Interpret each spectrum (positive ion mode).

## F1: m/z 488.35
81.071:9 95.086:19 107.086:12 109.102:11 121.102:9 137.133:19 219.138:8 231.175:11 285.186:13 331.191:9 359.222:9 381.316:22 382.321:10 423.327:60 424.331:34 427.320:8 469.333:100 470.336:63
Small ions: 137.133 C10H17+, 109.102 C8H13+, 107.086 C8H11+, 95.086 C7H11+, 81.071 C6H9+. No confident formula. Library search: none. RT 7.1 min.

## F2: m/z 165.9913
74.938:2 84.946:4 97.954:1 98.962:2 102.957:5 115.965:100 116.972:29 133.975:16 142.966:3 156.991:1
Likely inorganic or metal-containing ion. RT 7.2 min.

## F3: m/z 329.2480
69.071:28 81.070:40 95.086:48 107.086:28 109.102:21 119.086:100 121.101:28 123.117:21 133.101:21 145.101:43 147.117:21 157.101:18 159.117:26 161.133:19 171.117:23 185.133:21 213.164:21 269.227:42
Small ions: 171.117 C13H15+, 161.133 C12H17+, 159.117 C12H15+, 157.101 C12H13+, 145.101 C11H13+, 119.086 C9H11+, 109.102 C8H13+, 107.086 C8H11+, 95.086 C7H11+, 81.070 C6H9+, 69.071 C5H9+. No confident formula. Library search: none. RT 7.2 min.

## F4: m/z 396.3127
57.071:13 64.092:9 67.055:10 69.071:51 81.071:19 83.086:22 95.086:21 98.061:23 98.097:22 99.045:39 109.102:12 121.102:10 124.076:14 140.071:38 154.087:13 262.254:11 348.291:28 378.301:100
Small ions: 154.087 C8H12NO2+, 140.071 C7H10NO2+, 124.076 C7H10NO+, 109.102 C8H13+, 99.045 C5H7O2+, 98.097 C6H12N+, 98.061 C5H8NO+, 95.086 C7H11+, 83.086 C6H11+, 81.071 C6H9+, 69.071 C5H9+, 67.055 C5H7+, 57.071 C4H9+. No confident formula. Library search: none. RT 7.4 min.

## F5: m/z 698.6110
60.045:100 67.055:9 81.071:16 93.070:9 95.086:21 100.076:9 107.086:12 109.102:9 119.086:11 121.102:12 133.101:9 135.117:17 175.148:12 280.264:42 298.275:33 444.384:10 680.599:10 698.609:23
Small ions: 119.086 C9H11+, 109.102 C8H13+, 107.086 C8H11+, 100.076 C5H10NO+, 95.086 C7H11+, 93.070 C7H9+, 81.071 C6H9+, 67.055 C5H7+, 60.045 C2H6NO+. No confident formula. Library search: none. RT 7.5 min.

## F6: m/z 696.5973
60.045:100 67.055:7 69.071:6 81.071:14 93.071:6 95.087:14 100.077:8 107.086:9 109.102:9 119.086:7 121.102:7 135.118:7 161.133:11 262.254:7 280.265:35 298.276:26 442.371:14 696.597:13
Small ions: 161.133 C12H17+, 119.086 C9H11+, 109.102 C8H13+, 107.086 C8H11+, 100.077 C5H10NO+, 95.087 C7H11+, 93.071 C7H9+, 81.071 C6H9+, 67.055 C5H7+. No confident formula. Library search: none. RT 7.5 min.

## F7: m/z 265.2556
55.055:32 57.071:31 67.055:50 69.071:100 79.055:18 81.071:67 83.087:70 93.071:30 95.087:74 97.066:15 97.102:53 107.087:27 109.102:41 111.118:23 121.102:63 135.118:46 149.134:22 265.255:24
No confident formula. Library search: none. RT 7.5 min.

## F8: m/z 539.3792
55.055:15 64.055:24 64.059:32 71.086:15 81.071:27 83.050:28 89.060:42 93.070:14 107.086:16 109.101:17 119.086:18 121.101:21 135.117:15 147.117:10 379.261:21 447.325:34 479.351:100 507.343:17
Small ions: 119.086 C9H11+, 109.101 C8H13+, 107.086 C8H11+, 93.070 C7H9+, 89.060 C4H9O2+, 83.050 C5H7O+, 81.071 C6H9+, 71.086 C5H11+, 55.055 C4H7+. Possible markers: 89.060 (polyethylene glycol unit). No confident formula. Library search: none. RT 7.6 min.

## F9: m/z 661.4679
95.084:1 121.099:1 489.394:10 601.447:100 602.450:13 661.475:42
No confident formula. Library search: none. RT 7.7 min.

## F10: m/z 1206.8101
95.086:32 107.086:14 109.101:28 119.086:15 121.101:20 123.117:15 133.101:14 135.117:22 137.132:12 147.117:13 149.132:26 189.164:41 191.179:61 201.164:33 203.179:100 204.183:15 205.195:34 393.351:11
Small ions: 149.132 C11H17+, 137.132 C10H17+, 119.086 C9H11+, 109.101 C8H13+, 107.086 C8H11+, 95.086 C7H11+. No confident formula. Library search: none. RT 7.7 min.

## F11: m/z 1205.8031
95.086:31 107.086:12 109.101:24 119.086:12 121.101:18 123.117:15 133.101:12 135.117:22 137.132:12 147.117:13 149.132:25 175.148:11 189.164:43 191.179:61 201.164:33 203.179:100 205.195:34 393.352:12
Small ions: 149.132 C11H17+, 137.132 C10H17+, 119.086 C9H11+, 109.101 C8H13+, 107.086 C8H11+, 95.086 C7H11+. No confident formula. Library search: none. RT 7.7 min.

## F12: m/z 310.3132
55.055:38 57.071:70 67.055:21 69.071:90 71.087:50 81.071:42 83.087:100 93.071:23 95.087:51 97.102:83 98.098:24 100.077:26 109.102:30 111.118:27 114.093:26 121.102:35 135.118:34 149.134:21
Small ions: 109.102 C8H13+. No confident formula. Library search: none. RT 7.9 min.

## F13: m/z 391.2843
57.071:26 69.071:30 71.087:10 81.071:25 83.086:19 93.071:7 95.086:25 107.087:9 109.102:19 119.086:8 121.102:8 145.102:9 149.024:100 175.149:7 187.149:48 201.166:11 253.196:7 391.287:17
Small ions: 145.102 C11H13+, 119.086 C9H11+, 109.102 C8H13+, 107.087 C8H11+, 95.086 C7H11+, 93.071 C7H9+, 83.086 C6H11+, 81.071 C6H9+, 71.087 C5H11+, 69.071 C5H9+, 57.071 C4H9+. No confident formula. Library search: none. RT 7.9 min.

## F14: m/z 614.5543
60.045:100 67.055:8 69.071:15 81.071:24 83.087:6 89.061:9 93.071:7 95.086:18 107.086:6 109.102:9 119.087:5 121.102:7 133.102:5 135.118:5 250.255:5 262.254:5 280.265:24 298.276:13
Small ions: 109.102 C8H13+, 107.086 C8H11+, 95.086 C7H11+, 93.071 C7H9+, 89.061 C4H9O2+, 83.087 C6H11+, 81.071 C6H9+, 69.071 C5H9+. No confident formula. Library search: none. RT 8.0 min.

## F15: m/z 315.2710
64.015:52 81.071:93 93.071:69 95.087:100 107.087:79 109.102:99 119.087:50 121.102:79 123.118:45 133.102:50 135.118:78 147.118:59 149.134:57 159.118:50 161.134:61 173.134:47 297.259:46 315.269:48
Small ions: 149.134 C11H17+. No confident formula. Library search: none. RT 8.0 min.

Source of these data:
Source: Euphorbiaceae
Instrument: Q-Exactive Plus
Preparation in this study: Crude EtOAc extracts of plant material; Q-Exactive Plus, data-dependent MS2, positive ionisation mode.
Material: plant crude extract
Extract: ethyl acetate
Setting: New Caledonia
Method: Q-Exactive Plus, ddMS2, positive mode
Project: New Caledonian Euphorbiaceae part1
Tags: euphorbiaceae, new-caledonia
